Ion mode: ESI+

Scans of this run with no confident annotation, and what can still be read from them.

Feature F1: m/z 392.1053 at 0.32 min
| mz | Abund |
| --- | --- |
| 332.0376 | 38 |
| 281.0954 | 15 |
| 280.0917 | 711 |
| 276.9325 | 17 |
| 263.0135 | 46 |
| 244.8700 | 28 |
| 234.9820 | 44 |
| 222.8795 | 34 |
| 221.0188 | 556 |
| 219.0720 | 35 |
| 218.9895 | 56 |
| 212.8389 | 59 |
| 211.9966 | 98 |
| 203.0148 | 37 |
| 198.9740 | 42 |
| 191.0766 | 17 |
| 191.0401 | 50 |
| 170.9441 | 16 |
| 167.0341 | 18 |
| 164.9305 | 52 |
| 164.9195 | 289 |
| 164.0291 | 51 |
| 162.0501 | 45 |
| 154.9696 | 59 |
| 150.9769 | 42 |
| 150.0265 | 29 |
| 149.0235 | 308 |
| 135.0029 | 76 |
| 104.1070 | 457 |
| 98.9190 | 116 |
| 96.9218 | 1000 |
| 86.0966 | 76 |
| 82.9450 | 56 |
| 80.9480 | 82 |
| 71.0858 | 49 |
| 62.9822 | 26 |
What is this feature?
Fragments with one fitting formula: 104.1070 C5H14NO+, 86.0966 C5H12N+. No confident formula. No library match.

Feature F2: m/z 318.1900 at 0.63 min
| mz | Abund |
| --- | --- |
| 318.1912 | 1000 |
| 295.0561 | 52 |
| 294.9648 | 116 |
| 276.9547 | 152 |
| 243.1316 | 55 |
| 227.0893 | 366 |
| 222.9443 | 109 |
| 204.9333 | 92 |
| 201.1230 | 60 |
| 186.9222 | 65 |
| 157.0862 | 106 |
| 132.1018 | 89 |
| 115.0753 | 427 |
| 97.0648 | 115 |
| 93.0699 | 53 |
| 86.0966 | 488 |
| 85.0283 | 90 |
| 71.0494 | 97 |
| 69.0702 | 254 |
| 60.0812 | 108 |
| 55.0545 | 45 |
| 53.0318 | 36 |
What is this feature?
Tentatively the lipid CAR 8:1;O2 (C15H27NO6, [M+H]+).
Assigned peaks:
  318.1912 = C15H28NO6+ (precursor)
  157.0862 = C8H13O3+
  132.1018 = C6H14NO2+
  115.0753 = C6H11O2+
  97.0648 = C6H9O+
  93.0699 = C7H9+
  86.0966 = C5H12N+
  85.0283 = C4H5O2+
  71.0494 = C4H7O+
  69.0702 = C5H9+
  60.0812 = C3H10N+
  55.0545 = C4H7+

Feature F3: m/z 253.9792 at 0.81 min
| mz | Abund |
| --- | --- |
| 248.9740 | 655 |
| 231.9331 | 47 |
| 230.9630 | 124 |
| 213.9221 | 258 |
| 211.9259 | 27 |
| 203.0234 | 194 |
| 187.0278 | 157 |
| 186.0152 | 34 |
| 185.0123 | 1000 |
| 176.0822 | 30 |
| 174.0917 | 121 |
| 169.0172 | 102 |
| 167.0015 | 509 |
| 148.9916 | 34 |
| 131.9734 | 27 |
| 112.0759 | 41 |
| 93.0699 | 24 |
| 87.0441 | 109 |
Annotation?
Likely metal adduct ion.

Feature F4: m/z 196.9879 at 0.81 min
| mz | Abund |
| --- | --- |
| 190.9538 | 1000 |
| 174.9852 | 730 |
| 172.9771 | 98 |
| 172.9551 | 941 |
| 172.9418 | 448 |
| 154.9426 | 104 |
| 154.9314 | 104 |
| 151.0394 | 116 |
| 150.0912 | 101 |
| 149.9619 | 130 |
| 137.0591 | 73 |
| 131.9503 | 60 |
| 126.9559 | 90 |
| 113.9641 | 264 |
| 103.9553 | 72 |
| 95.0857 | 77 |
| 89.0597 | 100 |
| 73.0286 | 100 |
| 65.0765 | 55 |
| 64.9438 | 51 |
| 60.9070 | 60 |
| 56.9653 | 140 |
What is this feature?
Likely inorganic or metal-containing ion.

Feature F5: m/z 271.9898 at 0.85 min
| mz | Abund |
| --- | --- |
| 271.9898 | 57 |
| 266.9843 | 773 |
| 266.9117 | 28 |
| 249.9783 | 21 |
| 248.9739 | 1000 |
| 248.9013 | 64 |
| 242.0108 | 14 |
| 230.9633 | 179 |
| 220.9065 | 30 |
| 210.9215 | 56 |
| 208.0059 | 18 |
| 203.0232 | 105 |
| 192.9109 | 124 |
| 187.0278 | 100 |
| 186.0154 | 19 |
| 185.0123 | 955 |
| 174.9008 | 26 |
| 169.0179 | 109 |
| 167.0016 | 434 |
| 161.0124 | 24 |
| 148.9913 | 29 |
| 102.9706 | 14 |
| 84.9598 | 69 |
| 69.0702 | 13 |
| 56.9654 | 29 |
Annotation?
Likely metal adduct ion.

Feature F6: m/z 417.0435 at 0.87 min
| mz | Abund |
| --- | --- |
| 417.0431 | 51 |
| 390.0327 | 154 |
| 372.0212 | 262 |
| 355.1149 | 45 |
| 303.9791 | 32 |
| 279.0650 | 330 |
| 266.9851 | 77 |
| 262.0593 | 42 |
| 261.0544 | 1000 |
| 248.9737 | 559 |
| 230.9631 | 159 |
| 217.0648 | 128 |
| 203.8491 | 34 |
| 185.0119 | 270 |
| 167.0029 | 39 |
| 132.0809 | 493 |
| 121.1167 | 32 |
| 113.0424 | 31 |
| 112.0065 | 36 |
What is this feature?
Neutral losses: HCN to 390.0327, CH3NO to 372.0212. Fragments with one fitting formula: 132.0809 C9H10N+. Candidate ion formulas, none certain: C17H19Cl2N2O4S+ (score 0.14, explains 89%). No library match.

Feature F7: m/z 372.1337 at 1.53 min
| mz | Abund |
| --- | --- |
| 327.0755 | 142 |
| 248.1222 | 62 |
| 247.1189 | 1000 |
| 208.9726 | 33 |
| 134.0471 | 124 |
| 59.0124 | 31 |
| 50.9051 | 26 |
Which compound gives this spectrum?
Neutral losses: C2H7N to 327.0755. No confident formula. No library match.

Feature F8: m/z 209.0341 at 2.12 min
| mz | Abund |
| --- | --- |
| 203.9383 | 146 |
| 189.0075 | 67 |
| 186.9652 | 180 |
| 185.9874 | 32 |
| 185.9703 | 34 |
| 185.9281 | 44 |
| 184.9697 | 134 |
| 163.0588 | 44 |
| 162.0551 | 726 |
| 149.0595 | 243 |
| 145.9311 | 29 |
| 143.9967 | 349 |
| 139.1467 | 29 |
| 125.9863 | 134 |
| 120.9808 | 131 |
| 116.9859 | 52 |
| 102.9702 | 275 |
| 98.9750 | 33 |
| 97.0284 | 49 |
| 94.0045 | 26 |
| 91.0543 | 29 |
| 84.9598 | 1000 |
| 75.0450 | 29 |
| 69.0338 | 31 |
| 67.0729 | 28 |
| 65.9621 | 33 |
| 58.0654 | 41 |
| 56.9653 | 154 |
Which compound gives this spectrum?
Likely inorganic or metal-containing ion.
